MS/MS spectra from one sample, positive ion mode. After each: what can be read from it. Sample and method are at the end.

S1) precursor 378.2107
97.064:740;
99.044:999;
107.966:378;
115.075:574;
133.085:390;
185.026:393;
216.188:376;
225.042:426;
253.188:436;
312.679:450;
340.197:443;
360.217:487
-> Ion formula probably C17H32NO8+. A better scan would help confirm this. It comes off at 13.6 min.
Annotated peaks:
- 340.197: C14H30NO8+ loss of C3H2
- 216.188: C16H24+•
- 133.085: C6H13O3+
- 115.075: C6H11O2+
- 99.044: C5H7O2+
- 97.064: C6H9O+

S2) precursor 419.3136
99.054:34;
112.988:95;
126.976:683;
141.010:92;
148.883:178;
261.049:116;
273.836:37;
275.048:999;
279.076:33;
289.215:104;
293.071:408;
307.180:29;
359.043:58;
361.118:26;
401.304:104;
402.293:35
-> The ion is C26H43O4+. A better scan would help confirm this. Much of the strong signal is not assigned to this ion. It comes off at 13.4 min.

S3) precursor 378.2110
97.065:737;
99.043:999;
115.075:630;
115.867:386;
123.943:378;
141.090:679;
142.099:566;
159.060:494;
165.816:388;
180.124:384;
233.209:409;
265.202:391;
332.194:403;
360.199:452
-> Ion formula probably C17H32NO8+. A better scan would help confirm this. It comes off at 13.4 min.
Annotated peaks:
- 360.199: C17H30NO7+ loss of H2O
- 265.202: C13H29O5+
- 180.124: C7H18NO4+
- 141.090: C8H13O2+
- 115.075: C6H11O2+
- 99.043: C5H7O2+
- 97.065: C6H9O+

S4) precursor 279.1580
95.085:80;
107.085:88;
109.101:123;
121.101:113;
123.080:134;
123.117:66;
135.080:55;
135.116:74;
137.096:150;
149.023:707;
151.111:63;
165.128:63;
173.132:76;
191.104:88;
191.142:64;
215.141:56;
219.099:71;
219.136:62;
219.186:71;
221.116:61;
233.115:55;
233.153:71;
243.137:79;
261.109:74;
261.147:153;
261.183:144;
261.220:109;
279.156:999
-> Ion C16H23O4+, likely [M+H]+ of C16H22O4; structure open. It comes off at 12.9 min.
Ranked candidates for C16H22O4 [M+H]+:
- 16% Dibutyl phthalate, CCCCOC(=O)c1ccccc1C(=O)OCCCC
- 6% Octyl hydrogen phthalate, CCCCCCCCOC(=O)c1ccccc1C(=O)O
- 3% bis(prop-1-ynyl) decanedioate, CC#COC(=O)CCCCCCCCC(=O)OC#CC
- 75% none of these
Annotated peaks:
- 279.156: C16H23O4+ precursor
- 261.147: C16H21O3+ loss of H2O
- 243.137: C16H19O2+ loss of 2 H2O
- 233.153: C15H21O2+ loss of CH2O2
- 221.116: C13H17O3+ loss of C3H6O
- 219.136: C14H19O2+ loss of C2H4O2
- 191.142: C13H19O+ loss of C3H4O3
- 173.132: C13H17+
- 165.128: C11H17O+
- 151.111: C10H15O+
- 149.023: C8H5O3+
- 137.096: C9H13O+
- 135.116: C10H15+
- 135.080: C9H11O+
- 123.117: C9H15+
- 123.080: C8H11O+
- 121.101: C9H13+
- 109.101: C8H13+
- 107.085: C8H11+
- 95.085: C7H11+

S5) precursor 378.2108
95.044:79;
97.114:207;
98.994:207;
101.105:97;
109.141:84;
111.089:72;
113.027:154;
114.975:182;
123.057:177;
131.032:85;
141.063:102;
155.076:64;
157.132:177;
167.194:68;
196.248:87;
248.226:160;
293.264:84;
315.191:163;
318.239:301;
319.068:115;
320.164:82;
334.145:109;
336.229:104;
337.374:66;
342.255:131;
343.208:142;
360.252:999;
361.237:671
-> Ion formula probably C17H32NO8+. A better scan would help confirm this. Much of the strong signal is not assigned to this ion. It comes off at 13.0 min.

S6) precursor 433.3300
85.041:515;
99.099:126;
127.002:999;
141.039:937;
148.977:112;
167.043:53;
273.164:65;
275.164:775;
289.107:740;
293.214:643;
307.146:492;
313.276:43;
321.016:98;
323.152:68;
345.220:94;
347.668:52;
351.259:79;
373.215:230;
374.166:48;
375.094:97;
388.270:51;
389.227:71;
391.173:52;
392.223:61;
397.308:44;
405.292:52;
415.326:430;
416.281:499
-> Ion formula probably C27H45O4+. Much of the strong signal is not assigned to this ion. It comes off at 13.6 min.

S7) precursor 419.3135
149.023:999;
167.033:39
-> Ion C26H43O4+, likely [M+H]+ of C26H42O4; structure open. It comes off at 13.0 min.
Ranked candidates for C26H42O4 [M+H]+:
- 11% Diisononyl phthalate, CC(C)CCCCCCOC(=O)c1ccccc1C(=O)OCCCCCCC(C)C
- 5% CCCCC(C)COC(=O)c1ccccc1C(=O)OCCC(C)CC(C)CCCC
- 3% Octyl decyl phthalate, CCCCCCCCCCOC(=O)c1ccccc1C(=O)OCCCCCCCC
- 3% Dinonyl phthalate, CCCCCCCCCOC(=O)c1ccccc1C(=O)OCCCCCCCCC
- 3% bis(2-ethylheptyl) benzene-1,2-dicarboxylate, CCCCCC(CC)COC(=O)c1ccccc1C(=O)OCC(CC)CCCCC
- 75% none of these
Annotated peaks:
- 149.023: C8H5O3+

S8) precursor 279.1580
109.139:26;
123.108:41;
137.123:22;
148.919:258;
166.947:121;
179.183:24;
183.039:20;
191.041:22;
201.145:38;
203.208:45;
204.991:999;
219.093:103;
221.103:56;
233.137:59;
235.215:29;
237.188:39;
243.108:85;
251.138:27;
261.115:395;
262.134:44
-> The ion is C16H23O4+. A better scan would help confirm this. Much of the strong signal is not assigned to this ion. It comes off at 12.9 min.

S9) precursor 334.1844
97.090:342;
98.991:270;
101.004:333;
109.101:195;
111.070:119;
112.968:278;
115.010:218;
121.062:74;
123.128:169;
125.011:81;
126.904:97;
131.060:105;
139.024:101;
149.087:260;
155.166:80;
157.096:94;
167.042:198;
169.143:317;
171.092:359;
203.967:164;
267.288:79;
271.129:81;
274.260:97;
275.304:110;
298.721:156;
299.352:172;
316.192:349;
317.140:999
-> Ion formula probably C15H28NO7+. A better scan would help confirm this. Much of the strong signal is not assigned to this ion. It comes off at 13.0 min.

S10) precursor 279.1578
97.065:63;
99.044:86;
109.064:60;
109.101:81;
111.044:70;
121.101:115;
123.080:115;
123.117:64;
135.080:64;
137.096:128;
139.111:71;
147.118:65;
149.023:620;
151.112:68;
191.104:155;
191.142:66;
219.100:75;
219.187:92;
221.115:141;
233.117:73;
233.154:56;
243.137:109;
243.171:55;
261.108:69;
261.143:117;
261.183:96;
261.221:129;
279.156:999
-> Ion C16H23O4+, likely [M+H]+ of C16H22O4; structure open. It comes off at 13.3 min.
Ranked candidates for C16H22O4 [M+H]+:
- 29% Dibutyl phthalate, CCCCOC(=O)c1ccccc1C(=O)OCCCC
- 5% Octyl hydrogen phthalate, CCCCCCCCOC(=O)c1ccccc1C(=O)O
- 4% bis(prop-1-ynyl) decanedioate, CC#COC(=O)CCCCCCCCC(=O)OC#CC
- 62% none of these
Annotated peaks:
- 279.156: C16H23O4+ precursor
- 243.137: C16H19O2+ loss of 2 H2O
- 233.154: C15H21O2+ loss of CH2O2
- 233.117: C14H17O3+ loss of C2H6O
- 219.100: C13H15O3+ loss of C3H8O
- 191.142: C13H19O+ loss of C3H4O3
- 151.112: C10H15O+
- 149.023: C8H5O3+
- 147.118: C11H15+
- 139.111: C9H15O+
- 137.096: C9H13O+
- 135.080: C9H11O+
- 123.117: C9H15+
- 123.080: C8H11O+
- 121.101: C9H13+
- 111.044: C6H7O2+
- 109.101: C8H13+
- 109.064: C7H9O+
- 99.044: C5H7O2+
- 97.065: C6H9O+

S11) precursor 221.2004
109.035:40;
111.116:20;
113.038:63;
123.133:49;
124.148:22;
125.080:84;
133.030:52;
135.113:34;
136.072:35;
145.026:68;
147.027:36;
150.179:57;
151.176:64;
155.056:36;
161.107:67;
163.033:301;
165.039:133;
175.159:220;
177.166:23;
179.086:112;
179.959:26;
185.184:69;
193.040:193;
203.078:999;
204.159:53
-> Losses from the precursor: C2H6O to 175.159. It comes off at 12.9 min.

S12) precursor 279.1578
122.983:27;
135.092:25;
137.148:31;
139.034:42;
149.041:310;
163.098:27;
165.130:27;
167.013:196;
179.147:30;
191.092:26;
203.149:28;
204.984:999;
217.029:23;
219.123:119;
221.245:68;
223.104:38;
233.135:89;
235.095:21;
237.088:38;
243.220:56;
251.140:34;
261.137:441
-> Ion formula probably C16H23O4+. A better scan would help confirm this. Much of the strong signal is not assigned to this ion. It comes off at 13.3 min.

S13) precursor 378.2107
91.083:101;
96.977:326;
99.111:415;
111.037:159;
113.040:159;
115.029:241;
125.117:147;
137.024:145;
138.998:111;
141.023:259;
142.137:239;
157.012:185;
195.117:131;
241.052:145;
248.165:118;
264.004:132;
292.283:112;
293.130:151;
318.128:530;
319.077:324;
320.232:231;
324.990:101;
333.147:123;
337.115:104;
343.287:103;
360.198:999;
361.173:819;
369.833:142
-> Ion formula probably C17H32NO8+. A better scan would help confirm this. Much of the strong signal is not assigned to this ion. It comes off at 13.6 min.

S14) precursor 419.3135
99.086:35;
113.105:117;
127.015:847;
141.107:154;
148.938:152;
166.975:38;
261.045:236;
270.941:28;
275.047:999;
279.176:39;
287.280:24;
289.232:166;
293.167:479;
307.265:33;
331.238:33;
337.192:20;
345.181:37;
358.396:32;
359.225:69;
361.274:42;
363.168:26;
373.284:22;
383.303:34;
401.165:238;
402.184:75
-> Ion formula probably C26H43O4+. A better scan would help confirm this. Much of the strong signal is not assigned to this ion. It comes off at 13.0 min.

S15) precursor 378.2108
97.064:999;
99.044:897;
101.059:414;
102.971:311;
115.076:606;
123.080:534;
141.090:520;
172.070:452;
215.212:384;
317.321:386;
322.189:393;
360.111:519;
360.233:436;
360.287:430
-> Ion C17H32NO8+, likely [M+NH4]+ of C17H28O8; structure open. A better scan would help confirm this. It comes off at 13.0 min.
Ranked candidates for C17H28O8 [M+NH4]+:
- 34% C(OCC(COCC1CO1)(COCC1CO1)COCC1CO1)C1CO1
- 5% CCC(=O)OCC(COC(=O)CC)(COC(=O)CC)COC(=O)CC
- 61% none of these
Annotated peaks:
- 141.090: C8H13O2+
- 123.080: C8H11O+
- 115.076: C6H11O2+
- 101.059: C5H9O2+
- 99.044: C5H7O2+
- 97.064: C6H9O+

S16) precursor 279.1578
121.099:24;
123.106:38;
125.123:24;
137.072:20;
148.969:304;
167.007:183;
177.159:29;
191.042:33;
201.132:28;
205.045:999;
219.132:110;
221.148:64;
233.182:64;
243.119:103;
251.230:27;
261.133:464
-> The ion is C16H23O4+. A better scan would help confirm this. Much of the strong signal is not assigned to this ion. It comes off at 13.5 min.

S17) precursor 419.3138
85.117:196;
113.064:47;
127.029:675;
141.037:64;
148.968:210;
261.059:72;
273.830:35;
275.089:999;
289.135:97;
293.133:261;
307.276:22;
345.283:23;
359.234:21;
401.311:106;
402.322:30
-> The ion is C26H43O4+. A better scan would help confirm this. Much of the strong signal is not assigned to this ion. It comes off at 13.6 min.

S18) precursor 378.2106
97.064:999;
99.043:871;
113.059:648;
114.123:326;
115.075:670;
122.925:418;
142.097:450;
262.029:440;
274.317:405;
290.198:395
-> Ion formula probably C17H32NO8+. A better scan would help confirm this. It comes off at 13.2 min.
Annotated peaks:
- 290.198: C14H28NO5+ loss of C3H4O3
- 115.075: C6H11O2+
- 113.059: C6H9O2+
- 99.043: C5H7O2+
- 97.064: C6H9O+

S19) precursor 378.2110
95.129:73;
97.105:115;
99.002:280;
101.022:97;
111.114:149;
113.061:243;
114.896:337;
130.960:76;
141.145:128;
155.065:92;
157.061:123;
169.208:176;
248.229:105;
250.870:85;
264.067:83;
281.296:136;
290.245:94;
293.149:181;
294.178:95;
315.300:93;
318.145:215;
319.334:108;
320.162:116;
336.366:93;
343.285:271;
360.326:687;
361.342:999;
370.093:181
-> Ion formula probably C17H32NO8+. A better scan would help confirm this. Much of the strong signal is not assigned to this ion. It comes off at 13.5 min.

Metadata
Acquired on: LTQ Velos ETD
Sample metadata: run type: blank; method: LC-MS/MS lipidomics, positive mode
Data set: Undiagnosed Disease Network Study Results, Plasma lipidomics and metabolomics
